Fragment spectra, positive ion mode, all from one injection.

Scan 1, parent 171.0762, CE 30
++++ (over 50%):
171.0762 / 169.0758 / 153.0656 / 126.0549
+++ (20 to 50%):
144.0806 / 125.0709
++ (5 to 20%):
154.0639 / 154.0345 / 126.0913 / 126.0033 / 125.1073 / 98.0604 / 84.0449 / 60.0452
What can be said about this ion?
Ion formula probably C7H11N2O3+. (p = 0.78) The spectrum may be mixed. Retention time: 6.3 min.
Assigned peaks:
- 171.0762: precursor
- 153.0656: C7H9N2O2+ (loss of H2O)
- 126.0549: C6H8NO2+ (loss of CH3NO)
- 125.0709: C6H9N2O+ (loss of CH2O2)
- 98.0604: C5H8NO+ (loss of C2H3NO2)
- 84.0449: C4H6NO+ (loss of C3H5NO2)
- 60.0452: C2H6NO+

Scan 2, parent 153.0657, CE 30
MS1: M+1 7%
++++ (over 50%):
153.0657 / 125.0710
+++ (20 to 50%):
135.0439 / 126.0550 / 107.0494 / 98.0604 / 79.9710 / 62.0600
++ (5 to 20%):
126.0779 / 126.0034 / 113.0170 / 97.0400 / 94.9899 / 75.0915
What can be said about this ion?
Composition C7H9N2O2+; not identified further. Retention time: 6.3 min.

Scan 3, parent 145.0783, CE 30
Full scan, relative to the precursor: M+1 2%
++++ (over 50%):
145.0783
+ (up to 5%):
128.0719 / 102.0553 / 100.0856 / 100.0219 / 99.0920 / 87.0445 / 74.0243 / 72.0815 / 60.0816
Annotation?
Neutral losses: C2H7N to 100.0219. Low-mass fragments fit 99.0920 C5H11N2+, 72.0815 C4H10N+. Formula: undetermined. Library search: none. Retention time: 6.3 min.

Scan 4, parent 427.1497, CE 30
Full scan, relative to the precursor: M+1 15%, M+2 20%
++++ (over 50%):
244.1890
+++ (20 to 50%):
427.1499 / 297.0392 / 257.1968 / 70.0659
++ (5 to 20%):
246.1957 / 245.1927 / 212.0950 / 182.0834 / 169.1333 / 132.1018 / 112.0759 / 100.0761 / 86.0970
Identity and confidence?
Low-mass fragments fit 132.1018 C6H14NO2+, 112.0759 C6H10NO+, 100.0761 C5H10NO+, 86.0970 C5H12N+, 70.0659 C4H8N+. Ranked ion formulas (unconfirmed): C14H29N4O7P2+, score 0.11. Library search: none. Retention time: 6.1 min.

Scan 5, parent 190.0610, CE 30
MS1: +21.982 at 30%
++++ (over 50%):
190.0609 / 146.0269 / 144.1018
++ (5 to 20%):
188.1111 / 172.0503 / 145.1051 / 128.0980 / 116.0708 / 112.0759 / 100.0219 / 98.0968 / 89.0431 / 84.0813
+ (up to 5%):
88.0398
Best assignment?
Low-mass fragments fit 112.0759 C6H10NO+. Formula: undetermined. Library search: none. Retention time: 6.1 min.

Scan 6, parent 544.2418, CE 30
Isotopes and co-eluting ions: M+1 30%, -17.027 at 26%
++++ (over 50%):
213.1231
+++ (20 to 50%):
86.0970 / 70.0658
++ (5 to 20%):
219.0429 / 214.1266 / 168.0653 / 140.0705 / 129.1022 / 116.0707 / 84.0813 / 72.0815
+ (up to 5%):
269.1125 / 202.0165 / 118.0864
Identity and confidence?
Low-mass fragments fit 140.0705 C7H10NO2+, 129.1022 C6H13N2O+, 116.0707 C5H10NO2+, 86.0970 C5H12N+, 84.0813 C5H10N+, 72.0815 C4H10N+, 70.0658 C4H8N+. Ranked ion formulas (unconfirmed): C24H39N3O9P+, score 0.18. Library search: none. Retention time: 6.3 min.

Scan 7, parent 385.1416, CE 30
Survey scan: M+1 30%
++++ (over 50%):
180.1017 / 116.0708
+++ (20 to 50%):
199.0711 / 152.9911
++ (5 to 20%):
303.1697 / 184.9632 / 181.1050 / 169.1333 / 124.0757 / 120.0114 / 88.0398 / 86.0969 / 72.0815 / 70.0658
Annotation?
Low-mass fragments fit 124.0757 C7H10NO+, 116.0708 C5H10NO2+, 88.0398 C3H6NO2+, 86.0969 C5H12N+, 72.0815 C4H10N+, 70.0658 C4H8N+. Formula: undetermined. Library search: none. Retention time: 6.2 min.

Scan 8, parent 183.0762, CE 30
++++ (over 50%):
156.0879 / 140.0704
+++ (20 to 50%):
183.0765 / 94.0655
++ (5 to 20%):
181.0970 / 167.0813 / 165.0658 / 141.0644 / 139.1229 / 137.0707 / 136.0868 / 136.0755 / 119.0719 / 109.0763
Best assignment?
Composition C8H11N2O3+; not identified further. Retention time: 6.1 min.

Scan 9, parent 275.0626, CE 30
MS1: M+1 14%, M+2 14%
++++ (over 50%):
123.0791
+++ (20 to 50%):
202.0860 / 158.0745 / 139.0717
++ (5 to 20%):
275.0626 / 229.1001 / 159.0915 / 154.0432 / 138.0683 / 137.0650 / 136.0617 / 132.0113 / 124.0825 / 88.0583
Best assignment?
Ion formula probably C9H15N4O2S2+. (p = 0.55). Retention time: 6.1 min.
Assigned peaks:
- 275.0626: precursor
- 158.0745: C6H12N3S+
- 154.0432: C6H8N3S+
- 132.0113: C4H6NO2S+
- 123.0791: C6H9N3+•
Possible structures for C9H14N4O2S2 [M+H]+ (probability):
- Cc1ncc(CSSCC(N)C(=O)O)c(N)n1 (in silico) (12%)
- none of these (88%)

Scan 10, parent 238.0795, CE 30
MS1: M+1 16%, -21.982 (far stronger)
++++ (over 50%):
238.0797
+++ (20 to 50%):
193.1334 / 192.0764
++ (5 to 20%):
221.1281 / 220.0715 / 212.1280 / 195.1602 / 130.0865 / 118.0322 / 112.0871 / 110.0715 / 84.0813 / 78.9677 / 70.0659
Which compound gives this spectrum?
Composition C8H13N3NaO4+; not identified further. Another ion of the same compound would help confirm this. Retention time: 6.2 min.

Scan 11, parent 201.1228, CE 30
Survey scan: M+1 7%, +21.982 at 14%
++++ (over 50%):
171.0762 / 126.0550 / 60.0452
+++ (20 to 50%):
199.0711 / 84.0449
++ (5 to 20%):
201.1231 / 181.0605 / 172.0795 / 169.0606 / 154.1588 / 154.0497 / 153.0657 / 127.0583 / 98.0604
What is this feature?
Ion formula probably C9H17N2O3+. (p = 0.82). Retention time: 6.2 min.
Assigned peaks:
- 201.1231: precursor
- 171.0762: C7H11N2O3+ (loss of C2H6)
- 153.0657: C7H9N2O2+ (loss of C2H8O)
- 126.0550: C6H8NO2+ (loss of C3H9NO)
- 98.0604: C5H8NO+
- 84.0449: C4H6NO+
- 60.0452: C2H6NO+

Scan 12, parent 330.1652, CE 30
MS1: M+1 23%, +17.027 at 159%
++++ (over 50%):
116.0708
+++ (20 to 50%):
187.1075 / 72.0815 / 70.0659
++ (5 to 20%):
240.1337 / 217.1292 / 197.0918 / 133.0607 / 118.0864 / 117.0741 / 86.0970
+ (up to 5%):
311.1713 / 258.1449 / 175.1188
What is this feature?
Tentatively Asp-Val-Pro, CC(C)C(NC(=O)C(N)CC(=O)O)C(=O)N1CCCC1C(=O)O or a related isomer (C14H23N3O6, [M+H]+). (p = 0.51). Retention time: 6.1 min.
Assigned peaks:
- 258.1449: C11H20N3O4+ (loss of C3H4O2)
- 240.1337: C11H18N3O3+ (loss of C3H6O3)
- 197.0918: C9H13N2O3+
- 187.1075: C8H15N2O3+
- 133.0607: C4H9N2O3+
- 118.0864: C5H12NO2+
- 116.0708: C5H10NO2+
- 86.0970: C5H12N+
- 72.0815: C4H10N+
- 70.0659: C4H8N+
Possible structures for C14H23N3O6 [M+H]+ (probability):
- Asp-Val-Pro, CC(C)C(NC(=O)C(N)CC(=O)O)C(=O)N1CCCC1C(=O)O (36%)
- none of these (64%)

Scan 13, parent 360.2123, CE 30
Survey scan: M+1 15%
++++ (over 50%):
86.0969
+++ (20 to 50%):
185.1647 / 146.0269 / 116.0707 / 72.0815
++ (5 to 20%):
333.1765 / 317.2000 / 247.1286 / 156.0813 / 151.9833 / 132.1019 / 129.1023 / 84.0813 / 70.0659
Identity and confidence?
Ion formula probably C16H30N3O6+. (p = 0.60). Retention time: 6.3 min.
Assigned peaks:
- 247.1286: C10H19N2O5+
- 185.1647: C10H21N2O+
- 156.0813: C11H10N+
- 132.1019: C6H14NO2+
- 129.1023: C6H13N2O+
- 116.0707: C5H10NO2+
- 86.0969: C5H12N+
- 84.0813: C5H10N+
- 72.0815: C4H10N+
- 70.0659: C4H8N+
Possible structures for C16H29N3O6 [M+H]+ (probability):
- Leu-Val-Glu, CC(C)CC(N)C(=O)NC(C(=O)NC(CCC(=O)O)C(=O)O)C(C)C (15%)
- Ile-Val-Glu, CCC(C)C(N)C(=O)NC(C(=O)NC(CCC(=O)O)C(=O)O)C(C)C (6%)
- Val-Leu-Glu, CC(C)CC(NC(=O)C(N)C(C)C)C(=O)NC(CCC(=O)O)C(=O)O (4%)
- Val-Ile-Glu, CCC(C)C(NC(=O)C(N)C(C)C)C(=O)NC(CCC(=O)O)C(=O)O (3%)
- none of these (72%)

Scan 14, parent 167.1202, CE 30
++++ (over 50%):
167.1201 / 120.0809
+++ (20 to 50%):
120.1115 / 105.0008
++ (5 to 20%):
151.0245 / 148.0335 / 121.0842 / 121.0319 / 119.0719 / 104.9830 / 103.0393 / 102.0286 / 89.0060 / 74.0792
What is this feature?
Formula: undetermined. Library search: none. Retention time: 6.3 min.

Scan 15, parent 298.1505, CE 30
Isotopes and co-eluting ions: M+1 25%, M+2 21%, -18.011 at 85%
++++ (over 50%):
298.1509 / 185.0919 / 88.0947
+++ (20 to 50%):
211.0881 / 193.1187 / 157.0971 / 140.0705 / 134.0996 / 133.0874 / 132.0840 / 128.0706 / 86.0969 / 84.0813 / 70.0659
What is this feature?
Low-mass fragments fit 157.0971 C7H13N2O2+, 86.0969 C5H12N+, 84.0813 C5H10N+, 70.0659 C4H8N+. Formula: undetermined. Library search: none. Retention time: 6.3 min.

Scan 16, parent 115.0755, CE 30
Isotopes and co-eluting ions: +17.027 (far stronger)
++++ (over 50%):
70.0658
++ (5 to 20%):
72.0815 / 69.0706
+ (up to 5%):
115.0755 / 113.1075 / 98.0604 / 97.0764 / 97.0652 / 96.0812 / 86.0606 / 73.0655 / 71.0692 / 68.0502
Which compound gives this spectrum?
Neutral losses: CH2O2 to 69.0706. Low-mass fragments fit 70.0658 C4H8N+, 69.0706 C5H9+. Formula: undetermined. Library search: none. Retention time: 6.1 min.

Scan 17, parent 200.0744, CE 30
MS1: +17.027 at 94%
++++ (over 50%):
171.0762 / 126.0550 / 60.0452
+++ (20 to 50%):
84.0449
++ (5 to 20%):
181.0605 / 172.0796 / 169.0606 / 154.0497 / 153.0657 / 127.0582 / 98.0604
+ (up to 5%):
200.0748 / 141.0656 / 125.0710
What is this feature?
Composition C8H11N2O4+; not identified further. Likely class: Carboxylic acids and derivatives. The selected precursor is its M+1 isotope peak. (p = 0.97). Retention time: 6.2 min.

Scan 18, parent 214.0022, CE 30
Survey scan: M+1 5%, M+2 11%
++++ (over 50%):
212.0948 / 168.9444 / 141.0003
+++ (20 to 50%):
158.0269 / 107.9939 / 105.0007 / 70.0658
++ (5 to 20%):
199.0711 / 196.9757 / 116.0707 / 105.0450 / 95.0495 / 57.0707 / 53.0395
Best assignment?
C5H12NO2S3+; most likely C5H11NO2S3 as [M+H]+. No structure assigned. (p = 0.71). Retention time: 6.3 min.
Assigned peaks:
- 196.9757: C5H9O2S3+ (loss of NH3)
- 168.9444: C3H5O2S3+ (loss of C2H7N)
- 116.0707: C5H10NO2+ (loss of H2S3)
- 107.9939: C2H6NS2+
- 105.0007: C3H5O2S+
- 70.0658: C4H8N+
- 57.0707: C4H9+
- 53.0395: C4H5+
Possible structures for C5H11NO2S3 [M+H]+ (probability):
- NCCSSSCCC(=O)O (in silico) (19%)
- none of these (81%)

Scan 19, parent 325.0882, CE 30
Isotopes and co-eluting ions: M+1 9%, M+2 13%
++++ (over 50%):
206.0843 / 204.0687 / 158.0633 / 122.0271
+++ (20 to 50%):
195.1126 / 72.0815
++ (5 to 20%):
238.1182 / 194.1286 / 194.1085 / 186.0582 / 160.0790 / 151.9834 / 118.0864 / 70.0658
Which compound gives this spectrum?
C11H21N2O5S2+; most likely C11H20N2O5S2 as [M+H]+. No structure assigned. Likely class: Carboxylic acids and derivatives. A better scan would help confirm this. (p = 0.91). Retention time: 6.2 min.
Assigned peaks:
- 206.0843: C8H16NO3S+
- 204.0687: C8H14NO3S+
- 195.1126: C10H15N2O2+
- 186.0582: C8H12NO2S+
- 160.0790: C7H14NOS+
- 158.0633: C7H12NOS+
- 151.9834: C3H6NO2S2+
- 122.0271: C3H8NO2S+
- 118.0864: C5H12NO2+
- 72.0815: C4H10N+
- 70.0658: C4H8N+
Possible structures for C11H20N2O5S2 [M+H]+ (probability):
- CCCCC(=O)NC(CSSCC(N)C(=O)O)C(=O)O (in silico) (20%)
- none of these (80%)

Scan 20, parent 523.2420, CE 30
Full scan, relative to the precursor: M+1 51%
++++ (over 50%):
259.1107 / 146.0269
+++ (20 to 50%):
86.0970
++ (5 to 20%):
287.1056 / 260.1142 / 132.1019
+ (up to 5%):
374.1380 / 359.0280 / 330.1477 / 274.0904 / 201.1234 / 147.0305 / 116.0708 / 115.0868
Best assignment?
Low-mass fragments fit 132.1019 C6H14NO2+, 86.0970 C5H12N+. Formula: undetermined. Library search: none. Retention time: 6.2 min.

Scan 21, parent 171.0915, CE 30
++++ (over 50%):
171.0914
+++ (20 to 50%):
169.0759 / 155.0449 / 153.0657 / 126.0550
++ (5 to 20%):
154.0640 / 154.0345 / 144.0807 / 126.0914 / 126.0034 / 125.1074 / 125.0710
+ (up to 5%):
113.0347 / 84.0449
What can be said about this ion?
Ion formula probably C11H11N2+. The call may need more than this one scan. The spectrum may be mixed. Retention time: 6.2 min.

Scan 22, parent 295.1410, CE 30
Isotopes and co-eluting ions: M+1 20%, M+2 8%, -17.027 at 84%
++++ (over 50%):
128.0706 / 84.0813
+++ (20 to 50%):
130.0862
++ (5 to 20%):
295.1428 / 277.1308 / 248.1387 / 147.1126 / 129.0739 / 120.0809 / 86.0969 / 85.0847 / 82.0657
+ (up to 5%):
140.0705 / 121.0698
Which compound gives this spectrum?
Low-mass fragments fit 147.1126 C6H15N2O2+, 130.0862 C6H12NO2+, 128.0706 C6H10NO2+, 120.0809 C8H10N+, 86.0969 C5H12N+, 84.0813 C5H10N+, 82.0657 C5H8N+. Formula: undetermined. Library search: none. Retention time: 6.2 min.

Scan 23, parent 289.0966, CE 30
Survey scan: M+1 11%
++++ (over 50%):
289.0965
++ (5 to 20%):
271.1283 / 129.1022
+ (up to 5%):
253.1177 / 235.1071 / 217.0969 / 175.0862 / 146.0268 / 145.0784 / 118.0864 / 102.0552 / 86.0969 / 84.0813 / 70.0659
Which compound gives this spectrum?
Low-mass fragments fit 129.1022 C6H13N2O+, 118.0864 C5H12NO2+, 102.0552 C4H8NO2+, 86.0969 C5H12N+, 84.0813 C5H10N+, 70.0659 C4H8N+. Formula: undetermined. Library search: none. Retention time: 6.1 min.

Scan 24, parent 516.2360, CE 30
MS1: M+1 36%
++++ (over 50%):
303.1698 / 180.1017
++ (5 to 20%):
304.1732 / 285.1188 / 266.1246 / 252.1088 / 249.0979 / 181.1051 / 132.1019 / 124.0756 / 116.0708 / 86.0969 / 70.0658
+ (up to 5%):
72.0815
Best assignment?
Low-mass fragments fit 132.1019 C6H14NO2+, 124.0756 C7H10NO+, 116.0708 C5H10NO2+, 86.0969 C5H12N+, 70.0658 C4H8N+. Formula: undetermined. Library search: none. Retention time: 6.2 min.

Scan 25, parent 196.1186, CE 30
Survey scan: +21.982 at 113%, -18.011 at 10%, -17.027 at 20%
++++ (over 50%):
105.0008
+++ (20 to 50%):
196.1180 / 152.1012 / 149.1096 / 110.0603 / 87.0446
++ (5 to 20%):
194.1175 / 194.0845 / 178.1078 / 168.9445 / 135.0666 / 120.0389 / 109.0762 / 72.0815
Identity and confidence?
Neutral losses: H2O to 178.1078. Low-mass fragments fit 135.0666 C6H7N4+, 109.0762 C6H9N2+, 72.0815 C4H10N+. Formula: undetermined. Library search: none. Retention time: 6.3 min.

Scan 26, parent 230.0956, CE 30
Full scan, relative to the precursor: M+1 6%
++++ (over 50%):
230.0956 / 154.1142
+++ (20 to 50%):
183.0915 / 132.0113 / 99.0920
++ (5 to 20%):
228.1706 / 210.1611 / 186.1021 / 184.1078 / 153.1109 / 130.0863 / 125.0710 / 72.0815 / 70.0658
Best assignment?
Low-mass fragments fit 130.0863 C6H12NO2+, 125.0710 C6H9N2O+, 99.0920 C5H11N2+, 72.0815 C4H10N+, 70.0658 C4H8N+. Formula: undetermined. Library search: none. Retention time: 6.2 min.

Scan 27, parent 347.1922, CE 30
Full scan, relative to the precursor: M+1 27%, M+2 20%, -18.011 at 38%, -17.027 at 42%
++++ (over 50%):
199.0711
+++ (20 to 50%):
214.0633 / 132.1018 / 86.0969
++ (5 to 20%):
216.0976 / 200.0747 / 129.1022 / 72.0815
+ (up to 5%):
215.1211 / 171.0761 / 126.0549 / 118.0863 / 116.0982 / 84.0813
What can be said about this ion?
Ion formula probably C14H27N4O6+. (p = 0.65). Retention time: 6.2 min.
Assigned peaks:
- 216.0976: C8H14N3O4+
- 199.0711: C8H11N2O4+
- 171.0761: C7H11N2O3+
- 132.1018: C6H14NO2+
- 129.1022: C6H13N2O+
- 118.0863: C5H12NO2+
- 86.0969: C5H12N+
- 84.0813: C5H10N+
- 72.0815: C4H10N+

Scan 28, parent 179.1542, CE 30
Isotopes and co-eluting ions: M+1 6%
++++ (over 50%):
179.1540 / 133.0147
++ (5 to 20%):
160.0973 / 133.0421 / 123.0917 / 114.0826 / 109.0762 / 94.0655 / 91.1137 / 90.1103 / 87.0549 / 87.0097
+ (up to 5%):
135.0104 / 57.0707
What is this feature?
C11H19N2+; most likely C11H18N2 as [M+H]+. No structure assigned. Retention time: 6.2 min.

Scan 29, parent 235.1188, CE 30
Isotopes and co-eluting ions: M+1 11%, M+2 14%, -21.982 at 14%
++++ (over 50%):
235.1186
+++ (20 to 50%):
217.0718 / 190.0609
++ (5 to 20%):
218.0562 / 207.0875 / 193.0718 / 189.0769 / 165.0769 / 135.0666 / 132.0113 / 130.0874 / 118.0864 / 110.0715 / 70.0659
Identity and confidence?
Ion formula probably C11H15N4O2+. The call may need more than this one scan. (p = 0.73). Retention time: 6.3 min.
Assigned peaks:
- 235.1186: precursor
- 207.0875: C9H11N4O2+ (loss of C2H4)
- 193.0718: C8H9N4O2+ (loss of C3H6)
- 190.0609: C9H8N3O2+ (loss of C2H7N)
- 189.0769: C9H9N4O+ (loss of C2H6O)
- 165.0769: C7H9N4O+ (loss of C4H6O)
- 135.0666: C6H7N4+
- 130.0874: C6H12NO2+
- 118.0864: C5H12NO2+
- 110.0715: C5H8N3+
- 70.0659: C4H8N+
Possible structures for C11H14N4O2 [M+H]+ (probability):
- Cyclo(his-pro), O=C1C(Cc2cnc[nH]2)N=C(O)C2CCCN12 (48%)
- none of these (52%)

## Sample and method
Species: Mus musculus gut microbiota
MS platform: Thermo Q Exactive Orbitrap
Run details: treatment: 13C-inulin; material: culture medium of fecal microbiota; time: 24 h; dose: 4 g/L; method: HILIC positive mode; chromatography: HILIC; SeQuant ZIC-HILIC (150 x 2.1mm, 5um)
Study: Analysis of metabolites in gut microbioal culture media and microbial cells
